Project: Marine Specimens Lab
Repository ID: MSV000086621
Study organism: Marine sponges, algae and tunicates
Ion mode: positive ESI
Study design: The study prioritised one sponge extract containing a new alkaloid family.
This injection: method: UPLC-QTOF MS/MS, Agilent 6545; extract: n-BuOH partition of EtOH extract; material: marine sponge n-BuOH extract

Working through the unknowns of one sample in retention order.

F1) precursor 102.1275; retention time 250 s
strong (>30%): 58.065 [C3H8N+ loss of C3H8] 51.023
medium (5-30%): 59.070 74.920 74.020
Likely Triethylamine, CCN(CC)CC (C6H15N, [M+H]+).
Ranked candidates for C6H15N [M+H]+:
- Triethylamine, CCN(CC)CC, p=0.75
- not listed, p=0.25

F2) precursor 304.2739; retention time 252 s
strong (>30%): 105.070 [C8H9+ loss of C11H25N3] 60.057 119.087 91.055 [C7H7+] 133.102 [C10H13+ loss of C9H21N3] 147.116 [C11H15+ loss of C8H19N3]
medium (5-30%): 57.071 [C4H9+] 55.055 [C4H7+] 81.071 [C6H9+] 106.075
Likely formula C19H33N3 ([M+H]+, ion C19H34N3+).

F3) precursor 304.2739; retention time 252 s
strong (>30%): 105.070 [C8H9+ loss of C11H25N3] 60.056 119.086 [C9H11+ loss of C10H23N3] 133.101 [C10H13+ loss of C9H21N3] 91.056 57.071
medium (5-30%): 147.116 [C11H15+ loss of C8H19N3] 134.101 69.069 [C5H9+] 106.073
Likely formula C19H33N3 ([M+H]+, ion C19H34N3+).

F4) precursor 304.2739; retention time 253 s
strong (>30%): 105.070 [C8H9+ loss of C11H25N3] 119.084 91.054 [C7H7+] 60.055 57.069 [C4H9+]
medium (5-30%): 133.101 [C10H13+ loss of C9H21N3] 147.115 117.068 [C9H9+ loss of C10H25N3] 69.071 [C5H9+] 217.193 [C16H25+ loss of C3H9N3]
Likely formula C19H33N3 ([M+H]+, ion C19H34N3+).

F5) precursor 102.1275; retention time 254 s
strong (>30%): 58.066 [C3H8N+ loss of C3H8] 51.023
medium (5-30%): 66.047 53.040 52.031
weak (<5%): 74.920
Likely formula C6H15N ([M+H]+, ion C6H16N+).
Ranked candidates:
- Triethylamine, CCN(CC)CC as [M+H]+, p=0.40
- trimethyl(propyl)azanium, CCC[N+](C)(C)C as [M]+, p=0.22
- N,N-dimethylbutylamine, CCCCN(C)C as [M+H]+, p=0.05
- diethyl(dimethyl)azanium, CC[N+](C)(C)CC as [M]+, p=0.04
- not listed, p=0.29

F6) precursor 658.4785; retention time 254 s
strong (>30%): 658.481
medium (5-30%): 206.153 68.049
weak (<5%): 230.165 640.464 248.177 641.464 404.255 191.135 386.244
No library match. No confident formula. Fragments with one fitting formula: 68.049 C4H6N+.

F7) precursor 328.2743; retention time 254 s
strong (>30%): 60.056 93.070 [C7H9+]
medium (5-30%): 105.070 [C8H9+] 91.054 [C7H7+] 145.101 [C11H13+ loss of C10H21N3] 67.053 [C5H7+] 119.087 159.117 [C12H15+ loss of C9H19N3] 81.071 131.085 [C10H11+ loss of C11H23N3]
Best ion formula, uncertain: C21H34N3+.

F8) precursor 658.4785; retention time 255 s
strong (>30%): 658.481 [precursor]
medium (5-30%): 206.153 [C13H20NO+] 68.049 [C4H6N+]
weak (<5%): 248.174 [C14H22N3O+] 640.464 [C38H62N3O5+ loss of H2O] 404.253 [C22H34N3O4+] 230.165 [C14H20N3+] 207.154 641.465 139.075 [C8H11O2+]
Best ion formula, uncertain: C38H64N3O6+.
Ranked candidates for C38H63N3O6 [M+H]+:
- CCC1C=CCCC2(CC3CCC4C(C(=O)OCCCCCCCCCCCCCCCC(=O)[O-])C5(CCCC(C)O5)NC(=[N+]34)N2)O1, p=0.38
- not listed, p=0.62

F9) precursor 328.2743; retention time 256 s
strong (>30%): 60.056 145.102 [C11H13+ loss of C10H21N3] 95.084 [C7H11+]
medium (5-30%): 81.070 [C6H9+] 105.070 [C8H9+] 93.070 [C7H9+] 91.054 [C7H7+] 67.054 [C5H7+] 147.118 [C11H15+ loss of C10H19N3] 119.086 [C9H11+]
Best ion formula, uncertain: C21H34N3+.

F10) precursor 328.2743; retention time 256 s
strong (>30%): 60.056 145.102 [C11H13+ loss of C10H21N3]
medium (5-30%): 67.053 [C5H7+] 119.086 [C9H11+] 147.117 [C11H15+ loss of C10H19N3] 105.070 [C8H9+] 95.085 [C7H11+] 117.070 [C9H9+] 69.070 [C5H9+] 157.100 [C12H13+ loss of C9H21N3]
Best ion formula, uncertain: C21H34N3+.

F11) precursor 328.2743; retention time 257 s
strong (>30%): 60.057 145.102 [C11H13+ loss of C10H21N3]
medium (5-30%): 105.070 [C8H9+] 91.056 131.085 [C10H11+ loss of C11H23N3] 79.055 [C6H7+] 147.118 119.085 [C9H11+] 117.070 [C9H9+] 95.086 [C7H11+]
Best ion formula, uncertain: C21H34N3+.

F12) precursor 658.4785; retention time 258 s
strong (>30%): 658.483 [precursor]
medium (5-30%): 206.153 [C13H20NO+] 68.050 [C4H6N+]
weak (<5%): 230.164 [C14H20N3+] 640.463 [C38H62N3O5+ loss of H2O] 641.468 327.192 520.364 [C30H50NO6+ loss of C8H14N2] 206.117 [C12H16NO2+] 248.174 [C14H22N3O+]
Tentatively CCC1C=CCCC2(CC3CCC4C(C(=O)OCCCCCCCCCCCCCCCC(=O)[O-])C5(CCCC(C)O5)NC(=[N+]34)N2)O1 or a related isomer (C38H63N3O6, [M+H]+).
Ranked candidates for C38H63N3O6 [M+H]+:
- CCC1C=CCCC2(CC3CCC4C(C(=O)OCCCCCCCCCCCCCCCC(=O)[O-])C5(CCCC(C)O5)NC(=[N+]34)N2)O1, p=0.69
- not listed, p=0.31

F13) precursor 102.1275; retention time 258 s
strong (>30%): 58.065 [C3H8N+ loss of C3H8]
medium (5-30%): 59.070 74.094 51.022 63.023
weak (<5%): 77.040
Likely formula C6H15N ([M+H]+, ion C6H16N+). A better scan would help confirm this.
Ranked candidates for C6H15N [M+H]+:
- Triethylamine, CCN(CC)CC, p=0.35
- hexylamine, CCCCCCN, p=0.14
- 1,3-Dimethylbutylamine, CC(C)CC(C)N, p=0.10
- not listed, p=0.41

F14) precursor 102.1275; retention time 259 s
strong (>30%): 58.065 [C3H8N+ loss of C3H8]
medium (5-30%): 59.068 51.022 60.082 77.039 78.043 63.025
Likely formula C6H15N ([M+H]+, ion C6H16N+). Likely class: Organonitrogen compounds. A better scan would help confirm this.
Ranked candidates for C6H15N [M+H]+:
- Triethylamine, CCN(CC)CC, p=0.30
- 1,3-Dimethylbutylamine, CC(C)CC(C)N, p=0.09
- hexylamine, CCCCCCN, p=0.08
- N,N-dimethylbutylamine, CCCCN(C)C, p=0.07
- not listed, p=0.46

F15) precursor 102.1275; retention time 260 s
strong (>30%): 58.065 [C3H8N+ loss of C3H8] 51.024
medium (5-30%): 50.016 77.038 59.068
Likely formula C6H15N ([M+H]+, ion C6H16N+).
Ranked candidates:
- Triethylamine, CCN(CC)CC as [M+H]+, p=0.41
- trimethyl(propyl)azanium, CCC[N+](C)(C)C as [M]+, p=0.06
- N,N-dimethylbutylamine, CCCCN(C)C as [M+H]+, p=0.05
- hexylamine, CCCCCCN as [M+H]+, p=0.03
- not listed, p=0.45
